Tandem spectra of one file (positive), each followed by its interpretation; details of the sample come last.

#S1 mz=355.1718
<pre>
81.070, 186 = C6H9+
83.085, 139 = C6H11+
95.085, 125 = C7H11+
105.070, 140 = C8H9+
107.085, 202 = C8H11+
145.101, 148 = C11H13+
147.117, 178 = C11H15+
159.117, 289 = C12H15+
161.132, 126 = C12H17+
163.000, 316
199.021, 999 = C6H8NaO6+
199.148, 155 = C15H19+
213.164, 416
215.179, 136
217.032, 324 = C6H10NaO7+
227.179, 124
241.195, 111
245.153, 291
273.184, 115
319.241, 132
337.252, 248
355.171, 590 = precursor
</pre>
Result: Ion C16H28NaO7+, likely [M+Na]+ of C16H28O7; structure open. Class: Organooxygen compounds. A better scan would help confirm this. RT 13.2 min.
Structure candidates for C16H28O7 [M+Na]+, most likely first: CC1CCC(C(C)C)C(OC2OC(C(=O)O)C(O)C(O)C2O)C1, p=37% | not listed, p=63%

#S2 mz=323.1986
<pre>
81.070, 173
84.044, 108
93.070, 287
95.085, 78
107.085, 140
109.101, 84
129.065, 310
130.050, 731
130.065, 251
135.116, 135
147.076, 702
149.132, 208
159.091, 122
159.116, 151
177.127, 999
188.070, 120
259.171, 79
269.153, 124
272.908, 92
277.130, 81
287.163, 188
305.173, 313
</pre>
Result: Small ions: 159.116 C12H15+, 159.091 C10H11N2+, 149.132 C11H17+, 147.076 C5H11N2O3+, 135.116 C10H15+, 130.065 C9H8N+, 109.101 C8H13+, 107.085 C8H11+, 95.085 C7H11+, 93.070 C7H9+, 84.044 C4H6NO+, 81.070 C6H9+. Often a marker: 130.065 (indole methylene); isomers are possible. RT 13.2 min.

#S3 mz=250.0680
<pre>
92.082, 21
190.166, 17
208.058, 700 = C8H11NNaO4+ (C2H2O lost)
236.052, 806 = C9H11NNaO5+ (CH2 lost)
250.068, 999 = precursor
</pre>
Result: Best ion formula, uncertain: C10H13NNaO5+. RT 13.2 min.

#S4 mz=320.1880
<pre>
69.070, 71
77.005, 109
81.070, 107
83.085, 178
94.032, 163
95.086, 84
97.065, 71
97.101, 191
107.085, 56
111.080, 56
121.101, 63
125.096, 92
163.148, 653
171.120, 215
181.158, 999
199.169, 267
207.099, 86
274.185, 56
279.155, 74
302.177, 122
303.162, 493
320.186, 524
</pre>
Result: Precursor loses NH3 to 303.162, H2O to 302.177. Formula candidates: C15H30NO4S+ 0.85. The first would be C15H29NO4S as [M+H]+. Assuming C15H30NO4S+: main product ions: 303.162 C15H27O4S+, 302.177 C15H28NO3S+, 199.169 C12H23O2+, 181.158 C12H21O+, 171.120 C10H19S+, 163.148 C12H19+, 125.096 C8H13O+, 121.101 C9H13+, 111.080 C7H11O+, 107.085 C8H11+, 97.101 C7H13+, 97.065 C6H9O+, 95.086 C7H11+, 94.032 C2H8NOS+, 83.085 C6H11+, 81.070 C6H9+, 77.005 C2H5OS+, 69.070 C5H9+. RT 13.2 min.

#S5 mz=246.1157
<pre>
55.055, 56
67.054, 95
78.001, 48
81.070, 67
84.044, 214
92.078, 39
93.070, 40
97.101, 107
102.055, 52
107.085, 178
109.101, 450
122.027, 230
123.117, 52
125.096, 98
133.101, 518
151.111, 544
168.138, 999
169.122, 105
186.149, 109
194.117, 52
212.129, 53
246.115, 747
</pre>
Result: Formula candidates: C11H20NO3S+ 0.76. The first would be C11H19NO3S as [M+H]+. Assuming C11H20NO3S+: fragments: 212.129 C11H18NO3+, 194.117 C11H16NO2+, 186.149 C10H20NO2+, 169.122 C10H17O2+, 168.138 C10H18NO+, 151.111 C10H15O+, 133.101 C10H13+, 125.096 C8H13O+, 123.117 C9H15+, 122.027 C3H8NO2S+, 109.101 C8H13+, 107.085 C8H11+, 102.055 C4H8NO2+, 97.101 C7H13+, 93.070 C7H9+, 84.044 C4H6NO+, 81.070 C6H9+, 78.001 CH4NOS+, 67.054 C5H7+, 55.055 C4H7+. RT 13.3 min.

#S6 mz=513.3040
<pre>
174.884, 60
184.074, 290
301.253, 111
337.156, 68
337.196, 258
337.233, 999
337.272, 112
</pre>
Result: Best ion formula, uncertain: C27H45O9+. This ion alone may not settle the call. Some main peaks are unassigned, so the spectrum may be mixed. RT 13.3 min.

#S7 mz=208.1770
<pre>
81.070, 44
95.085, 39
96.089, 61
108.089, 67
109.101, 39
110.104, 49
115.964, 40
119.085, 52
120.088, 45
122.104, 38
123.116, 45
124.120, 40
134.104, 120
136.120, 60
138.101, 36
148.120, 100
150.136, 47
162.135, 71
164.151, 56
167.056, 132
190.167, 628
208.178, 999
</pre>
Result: Ion formula C14H23O+; adduct and structure open. The selected precursor is its M+1 isotope peak. RT 13.3 min.

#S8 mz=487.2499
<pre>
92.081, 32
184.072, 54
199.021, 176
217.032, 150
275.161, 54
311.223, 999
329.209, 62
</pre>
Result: Best ion formula, uncertain: C22H40NaO10+. RT 13.3 min.

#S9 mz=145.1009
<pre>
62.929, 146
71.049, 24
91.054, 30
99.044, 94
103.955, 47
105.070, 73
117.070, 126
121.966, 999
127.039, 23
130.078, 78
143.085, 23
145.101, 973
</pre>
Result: Best ion formula, uncertain: C11H13+. May be an in-source fragment. Some main peaks are unassigned, so the spectrum may be mixed. RT 13.4 min.

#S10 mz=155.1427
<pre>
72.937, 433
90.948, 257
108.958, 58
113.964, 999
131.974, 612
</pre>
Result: Ion C10H19O+, likely [M+H]+ of C10H18O; structure open. Some main peaks are unassigned, so the spectrum may be mixed. RT 13.4 min.

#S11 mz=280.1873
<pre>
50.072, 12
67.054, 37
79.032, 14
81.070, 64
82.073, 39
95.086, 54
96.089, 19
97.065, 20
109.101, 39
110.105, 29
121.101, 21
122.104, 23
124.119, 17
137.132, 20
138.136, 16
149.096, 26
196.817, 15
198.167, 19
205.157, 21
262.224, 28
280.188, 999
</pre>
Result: Small ions: 137.132 C10H17+, 109.101 C8H13+, 97.065 C6H9O+, 95.086 C7H11+, 81.070 C6H9+, 67.054 C5H7+. RT 13.5 min.

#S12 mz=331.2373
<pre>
61.040, 110
81.070, 66 = C6H9+
95.085, 71 = C7H11+
109.101, 83 = C8H13+
121.101, 104 = C9H13+
137.133, 64 = C10H17+
145.101, 101 = C11H13+
147.117, 81 = C11H15+
157.101, 72 = C12H13+
159.117, 103 = C12H15+
171.116, 74 = C13H15+
175.111, 63 = C12H15O+
183.099, 336
189.016, 115
211.148, 65 = C16H19+
253.194, 816 = C19H25+ (CH6N2O2 lost)
271.205, 999 = C19H27O+ (CH4N2O lost)
285.158, 87
285.185, 102 = C19H25O2+ (CH6N2 lost)
313.178, 66
313.215, 89
331.233, 278
</pre>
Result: Best ion formula, uncertain: C20H31N2O2+. RT 13.5 min.
Structure candidates for C20H30N2O2 [M+H]+, most likely first: CC12CCC3C(CC=C4CC(OC(=N)N)CCC43C)C1CCC2=O, p=38% | not listed, p=62%

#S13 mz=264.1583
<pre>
58.065, 84 = C3H8N+
71.085, 82 = C5H11+
83.952, 40
97.009, 39
99.080, 85 = C6H11O+
120.081, 994 = C8H10N+
166.086, 999 = C9H12NO2+ (C6H10O lost)
170.905, 50
218.163, 50
223.063, 67
225.043, 57
264.160, 234 = precursor
</pre>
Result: [M+H]+ of C15H21NO3; a weak lead is 2-(4-methylpentanoylamino)-3-phenylpropanoic acid, CC(C)CCC(=O)NC(Cc1ccccc1)C(=O)O or something close to it. Class: Carboxylic acids and derivatives. RT 13.5 min.
Structure candidates for C15H21NO3 [M+H]+, most likely first: Phe-C6:0, CCCCCC(=O)NC(Cc1ccccc1)C(=O)O, p=10% | 2-(4-methylpentanoylamino)-3-phenylpropanoic acid, CC(C)CCC(=O)NC(Cc1ccccc1)C(=O)O, p=7% | not listed, p=83%

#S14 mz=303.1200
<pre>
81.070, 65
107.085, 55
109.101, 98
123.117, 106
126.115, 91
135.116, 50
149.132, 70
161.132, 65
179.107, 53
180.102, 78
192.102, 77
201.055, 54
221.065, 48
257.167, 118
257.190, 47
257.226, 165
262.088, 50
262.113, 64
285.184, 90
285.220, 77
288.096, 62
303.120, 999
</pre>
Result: Best ion formula, uncertain: C15H20NaO5+. RT 13.5 min.

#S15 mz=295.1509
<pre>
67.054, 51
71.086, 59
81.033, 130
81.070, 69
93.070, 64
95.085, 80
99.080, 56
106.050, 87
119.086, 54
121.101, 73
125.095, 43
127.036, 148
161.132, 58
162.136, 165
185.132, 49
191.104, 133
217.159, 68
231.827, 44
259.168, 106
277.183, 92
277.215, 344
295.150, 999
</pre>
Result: Small ions: 121.101 C9H13+, 119.086 C9H11+, 106.050 C3H8NO3+, 99.080 C6H11O+, 95.085 C7H11+, 93.070 C7H9+, 81.070 C6H9+, 81.033 C5H5O+, 71.086 C5H11+, 67.054 C5H7+. RT 13.5 min.

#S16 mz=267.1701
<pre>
62.982, 275
69.070, 20 = C5H9+
71.086, 29 = C5H11+
81.070, 37 = C6H9+
95.085, 39 = C7H11+
108.080, 37 = C7H10N+
109.101, 23 = C8H13+
119.049, 81 = C8H7O+
133.101, 22 = C10H13+
150.127, 27 = C10H16N+
152.094, 49 = C8H12N2O+•
153.102, 304 = C8H13N2O+
161.132, 23 = C12H17+
197.096, 23
221.164, 56 = C13H21N2O+ (CH2O2 lost)
223.180, 211 = C13H23N2O+ (CO2 lost)
231.138, 23
231.175, 20
249.148, 22
249.162, 35
249.185, 45
267.171, 999 = precursor
</pre>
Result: Best ion formula, uncertain: C14H23N2O3+. RT 13.6 min.

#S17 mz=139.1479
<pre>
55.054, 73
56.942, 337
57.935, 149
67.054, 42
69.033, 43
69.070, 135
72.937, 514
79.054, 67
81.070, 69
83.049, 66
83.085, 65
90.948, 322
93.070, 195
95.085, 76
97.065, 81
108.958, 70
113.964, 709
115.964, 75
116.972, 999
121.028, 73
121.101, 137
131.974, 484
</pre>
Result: Best ion formula, uncertain: C10H19+. Some main peaks are unassigned, so the spectrum may be mixed. RT 13.7 min.

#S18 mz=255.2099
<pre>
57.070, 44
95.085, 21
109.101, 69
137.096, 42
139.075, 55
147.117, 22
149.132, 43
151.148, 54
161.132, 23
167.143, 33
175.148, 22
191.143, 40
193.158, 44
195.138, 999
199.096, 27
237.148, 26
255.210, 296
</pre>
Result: Best ion formula, uncertain: C19H27+. The call may need more than this one scan. Some main peaks are unassigned, so the spectrum may be mixed. RT 13.8 min.

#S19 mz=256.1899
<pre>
55.054, 61 = C4H7+
57.070, 32
67.054, 23
83.085, 62 = C6H11+
86.096, 626 = C5H12N+
97.101, 188 = C7H13+
109.101, 40 = C8H13+
110.104, 35
125.096, 138 = C8H13O+
132.102, 999 = C6H14NO2+
137.096, 26
138.099, 25
140.079, 33
150.136, 33
152.151, 41
168.146, 32
192.146, 33
194.162, 34
195.137, 153 = C12H19O2+ (C2H7NO lost)
196.141, 800
210.185, 123 = C13H24NO+ (CH2O2 lost)
256.190, 524 = precursor
</pre>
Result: Ion C14H26NO3+, likely [M+H]+ of C14H25NO3; structure open. RT 13.8 min.

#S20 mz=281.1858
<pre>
57.070, 22
81.070, 28
95.086, 31
97.028, 84 = C5H5O2+
99.044, 31
109.028, 26
119.049, 853 = C8H7O+
127.039, 65 = C6H7O3+
136.112, 92 = C9H14N+
137.060, 56 = C8H9O2+
147.117, 17
166.110, 37
167.118, 346 = C9H15N2O+
235.181, 83 = C14H23N2O+ (CH2O2 lost)
237.159, 26
237.195, 283 = C14H25N2O+ (CO2 lost)
237.219, 21
245.153, 22
263.091, 17
263.168, 24
281.185, 999 = precursor
</pre>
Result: Best ion formula, uncertain: C15H25N2O3+. RT 13.8 min.

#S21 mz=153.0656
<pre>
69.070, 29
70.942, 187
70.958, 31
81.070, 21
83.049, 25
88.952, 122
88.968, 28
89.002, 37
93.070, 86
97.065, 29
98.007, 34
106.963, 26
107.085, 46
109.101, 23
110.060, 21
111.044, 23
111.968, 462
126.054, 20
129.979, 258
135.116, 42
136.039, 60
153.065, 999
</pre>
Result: Best ion formula, uncertain: C7H9N2O2+. The call may need more than this one scan. RT 13.8 min.

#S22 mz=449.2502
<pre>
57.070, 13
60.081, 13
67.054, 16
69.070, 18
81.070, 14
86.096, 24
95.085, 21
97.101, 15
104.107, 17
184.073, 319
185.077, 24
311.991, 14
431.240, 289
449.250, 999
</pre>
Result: Precursor loses H2O to 431.240. Small ions: 104.107 C5H14NO+, 95.085 C7H11+, 86.096 C5H12N+, 69.070 C5H9+. RT 13.9 min.

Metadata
Species: Homo sapiens
Treatment: smokers
Material: urine
Method: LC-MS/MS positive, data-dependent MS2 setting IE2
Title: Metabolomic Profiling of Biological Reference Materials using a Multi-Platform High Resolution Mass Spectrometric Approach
Keywords: Metabolomics, Biofluid
